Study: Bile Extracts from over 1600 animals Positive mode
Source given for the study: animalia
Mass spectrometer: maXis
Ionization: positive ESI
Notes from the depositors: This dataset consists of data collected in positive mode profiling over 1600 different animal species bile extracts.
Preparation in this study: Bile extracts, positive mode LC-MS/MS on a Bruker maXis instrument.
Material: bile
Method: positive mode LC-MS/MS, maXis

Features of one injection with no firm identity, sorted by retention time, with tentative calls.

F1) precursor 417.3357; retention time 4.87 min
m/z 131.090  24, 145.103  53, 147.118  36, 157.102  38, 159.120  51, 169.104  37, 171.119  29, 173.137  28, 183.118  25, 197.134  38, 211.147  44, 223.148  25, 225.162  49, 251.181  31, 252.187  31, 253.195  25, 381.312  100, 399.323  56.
Ion formula C27H45O3+; adduct and structure open.

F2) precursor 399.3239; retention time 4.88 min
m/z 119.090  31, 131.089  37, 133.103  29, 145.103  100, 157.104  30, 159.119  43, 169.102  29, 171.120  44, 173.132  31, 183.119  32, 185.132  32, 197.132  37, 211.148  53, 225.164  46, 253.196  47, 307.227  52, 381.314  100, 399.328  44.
Ion formula probably C27H43O2+. Much of the strong signal is not assigned to this ion.

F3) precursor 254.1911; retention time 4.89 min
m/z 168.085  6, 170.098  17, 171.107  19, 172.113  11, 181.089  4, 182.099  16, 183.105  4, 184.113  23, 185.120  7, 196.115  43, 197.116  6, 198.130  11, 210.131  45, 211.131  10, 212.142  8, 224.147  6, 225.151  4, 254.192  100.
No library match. No formula scored well. Losses from the precursor: C4H8 to 198.130.

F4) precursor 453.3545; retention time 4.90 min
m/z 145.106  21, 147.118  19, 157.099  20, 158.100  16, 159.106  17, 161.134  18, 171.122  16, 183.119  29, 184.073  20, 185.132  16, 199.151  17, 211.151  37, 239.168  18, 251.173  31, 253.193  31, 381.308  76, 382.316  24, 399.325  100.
Ion formula C27H49O5+; adduct and structure open. Much of the strong signal is not assigned to this ion.

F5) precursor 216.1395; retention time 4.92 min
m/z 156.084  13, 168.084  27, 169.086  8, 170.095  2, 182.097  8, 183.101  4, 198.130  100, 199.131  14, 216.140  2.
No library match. Formula candidates: C11H22NOS+, score 0.73. If right, neutral C11H21NOS, [M+H]+. Under C11H22NOS+: assigned ions: 198.130 C11H20NS+, 168.084 C9H14NS+, 156.084 C8H14NS+. Losses from the precursor: H2O to 198.130.

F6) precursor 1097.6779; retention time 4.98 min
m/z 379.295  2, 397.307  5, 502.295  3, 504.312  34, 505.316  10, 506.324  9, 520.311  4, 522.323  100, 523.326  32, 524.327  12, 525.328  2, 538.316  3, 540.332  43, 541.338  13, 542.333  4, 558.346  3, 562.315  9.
Ion formula C52H104N2NaO16P2+; adduct and structure open. This ion alone may not settle the call. Much of the strong signal is not assigned to this ion.

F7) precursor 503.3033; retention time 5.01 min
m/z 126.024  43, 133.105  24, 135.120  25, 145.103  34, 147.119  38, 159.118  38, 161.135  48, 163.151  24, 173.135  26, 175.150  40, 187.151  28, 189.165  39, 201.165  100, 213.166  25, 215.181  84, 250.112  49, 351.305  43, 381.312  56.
C26H47O7S+; most likely C26H46O7S as [M+H]+. No structure assigned. Likely class: Steroids and steroid derivatives. A better scan would help confirm this. Confidence 0.83.
Chance of each structure for C26H46O7S [M+H]+: CCC1C(O)C2C3CCC(C(C)CCCOS(=O)(=O)O)C3(C)CC(O)C2C2(C)CCC(O)CC12: 16% | CC(CCC(CCO)OS(=O)(=O)O)C1CCC2C3C(O)CC4CC(O)CCC4(C)C3CCC12C (in silico): 4% | not listed: 80%
Assigned peaks: 351.305 C23H43S+ (C3H4O7 lost) | 213.166 C13H25S+ | 189.165 C14H21+ | 187.151 C11H23S+ | 175.150 C10H23S+ | 173.135 C10H21S+ | 161.135 C9H21S+ | 159.118 C12H15+ | 147.119 C8H19S+ | 145.103 C8H17S+ | 133.105 C7H17S+

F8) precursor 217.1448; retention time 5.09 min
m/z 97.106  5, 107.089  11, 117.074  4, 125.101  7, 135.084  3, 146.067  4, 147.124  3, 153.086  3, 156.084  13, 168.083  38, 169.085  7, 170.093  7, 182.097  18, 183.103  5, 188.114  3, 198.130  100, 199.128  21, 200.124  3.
Ion formula probably C11H21O4+. A better scan would help confirm this. Much of the strong signal is not assigned to this ion.

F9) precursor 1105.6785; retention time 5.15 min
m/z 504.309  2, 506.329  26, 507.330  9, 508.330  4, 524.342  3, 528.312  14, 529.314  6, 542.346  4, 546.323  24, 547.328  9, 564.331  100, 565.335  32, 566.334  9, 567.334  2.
Ion formula probably C58H102N2NaO12S2+. Much of the strong signal is not assigned to this ion.

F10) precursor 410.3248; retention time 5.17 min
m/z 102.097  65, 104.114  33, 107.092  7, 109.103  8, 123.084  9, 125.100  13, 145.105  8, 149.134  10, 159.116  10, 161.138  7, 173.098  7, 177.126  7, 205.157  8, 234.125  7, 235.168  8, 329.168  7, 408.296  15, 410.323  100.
Ion formula C24H44NO4+; adduct and structure open. A better scan would help confirm this.

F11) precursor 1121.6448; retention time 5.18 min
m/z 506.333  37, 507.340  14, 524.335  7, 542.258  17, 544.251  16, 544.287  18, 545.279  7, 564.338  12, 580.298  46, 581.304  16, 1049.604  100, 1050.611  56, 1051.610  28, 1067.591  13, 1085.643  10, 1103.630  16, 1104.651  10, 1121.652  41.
Ion formula probably C58H102KN2O12S2+. This ion alone may not settle the call. Confidence 0.84.
Assigned peaks: 1121.652 precursor | 1103.630 C58H100KN2O11S2+ (H2O lost) | 1050.611 C55H97KNO11S2+ (C3H5NO lost) | 1049.604 C58H94KN2O8S2+ (H8O4 lost)

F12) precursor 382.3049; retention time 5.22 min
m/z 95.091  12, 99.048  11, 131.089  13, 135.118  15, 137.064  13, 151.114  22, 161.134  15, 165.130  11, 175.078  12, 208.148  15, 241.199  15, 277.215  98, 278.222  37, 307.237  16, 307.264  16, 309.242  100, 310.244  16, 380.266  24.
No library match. Formula candidates: C21H40N3O3+, score 0.14.

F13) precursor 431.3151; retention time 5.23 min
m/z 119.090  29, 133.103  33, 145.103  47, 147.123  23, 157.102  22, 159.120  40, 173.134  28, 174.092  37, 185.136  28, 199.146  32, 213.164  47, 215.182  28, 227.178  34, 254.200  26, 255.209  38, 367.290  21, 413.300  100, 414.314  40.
Ion formula C27H43O4+; adduct and structure open. A better scan would help confirm this. Much of the strong signal is not assigned to this ion.

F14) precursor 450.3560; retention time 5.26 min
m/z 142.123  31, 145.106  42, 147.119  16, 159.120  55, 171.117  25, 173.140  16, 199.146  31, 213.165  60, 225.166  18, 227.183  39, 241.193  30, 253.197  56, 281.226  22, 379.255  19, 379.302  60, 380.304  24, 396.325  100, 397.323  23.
Ion formula C27H48NO4+; adduct and structure open. This ion alone may not settle the call.

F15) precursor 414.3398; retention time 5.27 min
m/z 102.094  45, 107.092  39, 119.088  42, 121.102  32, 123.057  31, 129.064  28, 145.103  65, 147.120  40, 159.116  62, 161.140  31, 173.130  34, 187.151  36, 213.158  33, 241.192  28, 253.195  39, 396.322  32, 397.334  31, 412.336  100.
Ion formula C27H44NO2+; adduct and structure open. A better scan would help confirm this.
